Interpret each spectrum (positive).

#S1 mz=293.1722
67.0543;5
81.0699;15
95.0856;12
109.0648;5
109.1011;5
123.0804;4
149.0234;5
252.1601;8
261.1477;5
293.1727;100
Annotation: Tentatively the lipid FA 14:2;O2 methyl ester (C15H26O4, [M+Na]+). RT = 235 s

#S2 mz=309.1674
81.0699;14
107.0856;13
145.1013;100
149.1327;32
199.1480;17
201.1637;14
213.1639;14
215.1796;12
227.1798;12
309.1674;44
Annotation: Ion C15H26NaO5+, likely [M+Na]+ of C15H26O5; structure open. RT = 229 s

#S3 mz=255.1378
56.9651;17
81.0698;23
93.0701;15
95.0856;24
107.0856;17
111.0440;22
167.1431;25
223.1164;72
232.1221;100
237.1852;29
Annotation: Ion formula probably C17H19O2+. The call may need more than this one scan. Much of the strong signal is not assigned to this ion. RT = 232 s

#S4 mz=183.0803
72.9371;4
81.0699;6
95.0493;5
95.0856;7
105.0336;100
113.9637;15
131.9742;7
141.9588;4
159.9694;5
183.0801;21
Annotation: Precursor loses C6H6 to 105.0336. [M+H]+ of C13H10O, probably Benzophenone, O=C(c1ccccc1)c1ccccc1. RT = 226 s.
Possible structures for C13H10O [M+H]+ (probability): 0.73 Benzophenone, O=C(c1ccccc1)c1ccccc1 | 0.04 C=C1C=CC=C1C(=O)c1ccccc1 (in silico) | 0.23 something else

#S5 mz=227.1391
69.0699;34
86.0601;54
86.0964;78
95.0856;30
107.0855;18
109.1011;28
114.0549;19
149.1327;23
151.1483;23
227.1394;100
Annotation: Tentatively cyclo(L-Leu-L-4-Hyp), CC(C)CC1NC(=O)C2CC(O)CN2C1=O or a related isomer (C11H18N2O3, [M+H]+). RT = 238 s.
Possible structures for C11H18N2O3 [M+H]+ (probability): 0.10 cyclo(L-Leu-L-4-Hyp), CC(C)CC1NC(=O)C2CC(O)CN2C1=O | 0.06 CC(C)CC1NC(=O)C2C(O)CCN2C1=O | 0.05 CCC(C)C1NC(=O)C2CC(O)CN2C1=O | 0.05 CCC(C)C1NC(=O)C2C(O)CCN2C1=O | 0.74 something else

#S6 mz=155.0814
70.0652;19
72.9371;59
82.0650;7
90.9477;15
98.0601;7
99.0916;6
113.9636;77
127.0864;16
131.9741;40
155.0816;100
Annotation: Precursor loses CO to 127.0864. The ion is C7H11N2O2+. Much of the strong signal is not assigned to this ion. RT = 219 s

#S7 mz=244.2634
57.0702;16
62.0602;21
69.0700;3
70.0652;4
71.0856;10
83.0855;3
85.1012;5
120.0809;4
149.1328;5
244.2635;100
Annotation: Ion C15H34NO+, likely [M+H]+ of C15H33NO; structure open. RT = 230 s

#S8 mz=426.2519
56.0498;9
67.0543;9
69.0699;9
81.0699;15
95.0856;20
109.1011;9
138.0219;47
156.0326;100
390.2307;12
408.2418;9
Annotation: Precursor loses 2 H2O to 390.2307. Ion C19H40NO7S+, likely [M+H]+ of C19H39NO7S; structure open. RT = 232 s

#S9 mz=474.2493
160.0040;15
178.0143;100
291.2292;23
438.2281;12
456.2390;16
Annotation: Precursor loses H2O to 456.2390, 2 H2O to 438.2281. RT = 219 s

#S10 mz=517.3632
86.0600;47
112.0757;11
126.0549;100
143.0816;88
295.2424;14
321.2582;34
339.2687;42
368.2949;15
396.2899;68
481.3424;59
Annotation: Precursor loses 2 H2O to 481.3424. Ion formula probably C30H49N2O5+. RT = 240 s

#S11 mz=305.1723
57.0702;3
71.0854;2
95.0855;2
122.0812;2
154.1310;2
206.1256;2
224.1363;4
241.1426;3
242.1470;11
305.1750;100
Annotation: By mass alone: 122.0812 C4H12NO3+, 95.0855 C7H11+, 71.0854 C5H11+, 57.0702 C4H9+. RT = 223 s

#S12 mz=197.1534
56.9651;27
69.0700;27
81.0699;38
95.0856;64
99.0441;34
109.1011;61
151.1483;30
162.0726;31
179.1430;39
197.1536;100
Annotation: Precursor loses H2O to 179.1430, CH2O2 to 151.1483. By mass alone: 151.1483 C11H19+, 109.1011 C8H13+, 99.0441 C5H7O2+, 95.0856 C7H11+, 81.0699 C6H9+, 69.0700 C5H9+. RT = 241 s

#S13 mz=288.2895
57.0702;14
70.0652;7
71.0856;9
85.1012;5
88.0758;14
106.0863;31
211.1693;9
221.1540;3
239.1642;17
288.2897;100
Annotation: Ion formula probably C17H38NO2+. RT = 216 s.
Possible structures for C17H34O2 [M+NH4]+ (probability): 0.26 Methyl hexadecanoate, CCCCCCCCCCCCCCCC(=O)OC | 0.08 FA 17:0, CCCCCCCCCCCCCCCCC(=O)O | 0.66 something else

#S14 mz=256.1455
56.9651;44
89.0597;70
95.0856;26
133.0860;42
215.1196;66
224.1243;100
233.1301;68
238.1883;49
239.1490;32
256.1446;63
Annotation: By mass alone: 95.0856 C7H11+. RT = 225 s

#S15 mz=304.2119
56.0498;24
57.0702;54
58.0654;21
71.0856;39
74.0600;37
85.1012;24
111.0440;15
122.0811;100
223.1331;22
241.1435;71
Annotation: Ion formula probably C15H30NO5+. RT = 225 s

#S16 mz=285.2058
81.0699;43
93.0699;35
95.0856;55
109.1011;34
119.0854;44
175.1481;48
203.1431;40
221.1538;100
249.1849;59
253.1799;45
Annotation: Precursor loses CH4O to 253.1799, 2 H2O to 249.1849. Ion C16H29O4+, likely [M+H]+ of C16H28O4; structure open. RT = 224 s.
Possible structures for C16H28O4 [M+H]+ (probability): 0.08 dimethyl tetradec-2-enedioate, COC(=O)C=CCCCCCCCCCCC(=O)OC | 0.92 something else

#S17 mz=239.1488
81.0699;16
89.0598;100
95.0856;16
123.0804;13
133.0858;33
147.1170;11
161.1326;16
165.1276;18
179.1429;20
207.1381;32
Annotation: Ion formula probably C10H23O6+. RT = 227 s.
Possible structures for C10H22O6 [M+H]+ (probability): 0.34 pentaethylene glycol, OCCOCCOCCOCCOCCO | 0.04 OCCOCC(COCCO)COCCO | 0.62 something else

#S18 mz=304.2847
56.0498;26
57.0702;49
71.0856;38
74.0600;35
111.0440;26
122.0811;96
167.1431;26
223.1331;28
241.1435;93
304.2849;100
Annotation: Ion formula probably C17H38NO3+. RT = 227 s.
Possible structures for C17H37NO3 [M+H]+ (probability): 0.21 N,N-bis(2-hydroxyethyl)tridecan-1-amine oxide, CCCCCCCCCCCCC[N+]([O-])(CCO)CCO | 0.79 something else

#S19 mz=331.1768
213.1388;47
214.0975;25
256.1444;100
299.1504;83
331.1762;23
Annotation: Precursor loses CH4O to 299.1504, C2H5NO2 to 256.1444. Tentative formulas, best first: C17H23N4O3+, score 0.81. The first would be C17H22N4O3 as [M+H]+. RT = 228 s

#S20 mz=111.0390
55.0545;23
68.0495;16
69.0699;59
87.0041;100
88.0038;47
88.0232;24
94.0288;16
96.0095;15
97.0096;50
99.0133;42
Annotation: No annotation. RT = 239 s

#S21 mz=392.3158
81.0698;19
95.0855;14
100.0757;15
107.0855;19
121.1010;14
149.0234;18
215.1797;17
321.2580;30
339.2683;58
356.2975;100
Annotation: The ion is C24H42NO3+. RT = 221 s

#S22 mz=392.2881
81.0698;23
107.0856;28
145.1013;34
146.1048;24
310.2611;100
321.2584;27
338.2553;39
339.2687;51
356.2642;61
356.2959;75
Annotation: Precursor loses 3 H2O to 338.2553. The ion is C24H39O4+. What was isolated is the M+1 isotope of that ion. RT = 224 s

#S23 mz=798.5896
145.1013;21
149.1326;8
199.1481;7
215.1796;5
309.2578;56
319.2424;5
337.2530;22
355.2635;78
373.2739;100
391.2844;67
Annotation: [2M+NH4]+ of C24H38O4; probably 12-Ketolithocholic acid, CC(CCC(=O)O)C1CCC2C3CCC4CC(O)CCC4(C)C3CC(=O)C12C or a near isomer. This ion alone may not settle the call. RT = 226 s

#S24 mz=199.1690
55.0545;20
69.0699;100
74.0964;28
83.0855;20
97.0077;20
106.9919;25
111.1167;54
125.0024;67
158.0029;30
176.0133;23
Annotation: The ion is C12H23O2+. A better scan would help confirm this. RT = 237 s

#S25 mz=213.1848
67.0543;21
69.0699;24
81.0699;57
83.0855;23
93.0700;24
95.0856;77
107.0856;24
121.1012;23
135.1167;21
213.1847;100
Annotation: Ion C13H25O2+, likely [M+H]+ of C13H24O2; structure open. RT = 227 s

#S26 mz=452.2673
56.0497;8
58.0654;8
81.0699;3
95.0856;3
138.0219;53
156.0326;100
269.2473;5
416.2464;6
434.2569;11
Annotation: Precursor loses H2O to 434.2569. By mass alone: 58.0654 C3H8N+, 56.0497 C3H6N+. Tentative formulas, best first: C21H42NO7S+, score 0.88. The first would be C21H41NO7S as [M+H]+. RT = 221 s

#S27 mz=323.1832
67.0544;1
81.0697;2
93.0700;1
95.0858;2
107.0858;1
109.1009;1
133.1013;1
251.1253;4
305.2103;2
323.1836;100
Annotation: Ion formula probably C16H28NaO5+. RT = 222 s

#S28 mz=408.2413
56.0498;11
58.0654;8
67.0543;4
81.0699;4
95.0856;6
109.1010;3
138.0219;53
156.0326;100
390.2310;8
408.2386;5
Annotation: By mass alone: 95.0856 C7H11+, 58.0654 C3H8N+, 56.0498 C3H6N+. Tentative formulas, best first: C19H38NO6S+, score 0.52; C22H35ClN3O2+, score 0.25; C21H35N3O3P+, score 0.21. The first would be C19H37NO6S as [M+H]+. RT = 241 s

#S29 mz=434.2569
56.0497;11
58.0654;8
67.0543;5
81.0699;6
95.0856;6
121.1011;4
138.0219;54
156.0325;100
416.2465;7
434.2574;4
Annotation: By mass alone: 95.0856 C7H11+, 81.0699 C6H9+, 58.0654 C3H8N+, 56.0497 C3H6N+. Tentative formulas, best first: C21H40NO6S+, score 0.89. The first would be C21H39NO6S as [M+H]+. RT = 218 s

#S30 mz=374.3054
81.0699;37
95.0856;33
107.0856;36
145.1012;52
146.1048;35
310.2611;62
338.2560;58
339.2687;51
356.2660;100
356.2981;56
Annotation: Precursor loses H2O + NH3 to 339.2687. Ion formula probably C24H40NO2+. This ion alone may not settle the call. RT = 224 s

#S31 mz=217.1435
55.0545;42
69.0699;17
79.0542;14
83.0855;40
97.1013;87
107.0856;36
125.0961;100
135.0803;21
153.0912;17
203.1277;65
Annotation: Tentatively Dimethyl azelate, COC(=O)CCCCCCCC(=O)OC (C11H20O4, [M+H]+). RT = 217 s.
Possible structures for C11H20O4 [M+H]+ (probability): 0.69 Dimethyl azelate, COC(=O)CCCCCCCC(=O)OC | 0.04 10-Methoxy-10-oxodecanoic acid, COC(=O)CCCCCCCCC(=O)O | 0.27 something else

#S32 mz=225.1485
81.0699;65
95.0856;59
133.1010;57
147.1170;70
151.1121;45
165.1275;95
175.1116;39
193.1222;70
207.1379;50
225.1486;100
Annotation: Precursor loses H2O to 207.1379, CH4O to 193.1222, C2H4O2 to 165.1275. By mass alone: 165.1275 C11H17O+, 151.1121 C10H15O+, 147.1170 C11H15+, 133.1010 C10H13+, 95.0856 C7H11+, 81.0699 C6H9+. RT = 216 s

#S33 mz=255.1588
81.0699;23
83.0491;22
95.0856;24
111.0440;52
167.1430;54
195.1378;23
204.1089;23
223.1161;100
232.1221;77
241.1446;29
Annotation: Precursor loses C2H4O2 to 195.1378. Ion formula probably C14H23O4+. A better scan would help confirm this. RT = 234 s

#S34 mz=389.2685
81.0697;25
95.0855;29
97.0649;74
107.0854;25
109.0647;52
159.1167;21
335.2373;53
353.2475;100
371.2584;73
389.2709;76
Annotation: Precursor loses H2O to 371.2584, 2 H2O to 353.2475, 3 H2O to 335.2373. [M+H]+ of C24H36O4; probably 7alpha-hydroxy-3-oxochol-4-en-24-oate, CC(CCC(=O)O)C1CCC2C3C(O)CC4=CC(=O)CCC4(C)C3CCC12C or a near isomer. RT = 220 s.
Possible structures for C24H36O4 [M+H]+ (probability): 0.43 7alpha-hydroxy-3-oxochol-4-en-24-oate, CC(CCC(=O)O)C1CCC2C3C(O)CC4=CC(=O)CCC4(C)C3CCC12C | 0.05 6beta-Hydroxy-3-oxochol-4-en-24-oic Acid, CC(CCC(=O)O)C1CCC2C3CC(O)C4=CC(=O)CCC4(C)C3CCC12C | 0.04 CC(CCC(=O)O)C1CCC2C3CCC4=CC(=O)CCC4(C)C3(O)CCC12C | 0.48 something else

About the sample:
Species: Ruegeria arenilitoris
MS platform: Q Exactive Plus
Preparation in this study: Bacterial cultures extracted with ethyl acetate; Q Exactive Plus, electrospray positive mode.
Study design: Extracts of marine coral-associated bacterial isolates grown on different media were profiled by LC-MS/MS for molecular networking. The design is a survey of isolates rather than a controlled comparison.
Extract: ethyl acetate
Material: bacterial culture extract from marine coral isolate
Method: Q Exactive Plus, positive ESI
Dataset: 18 Bacterial Strains 03092020
MassIVE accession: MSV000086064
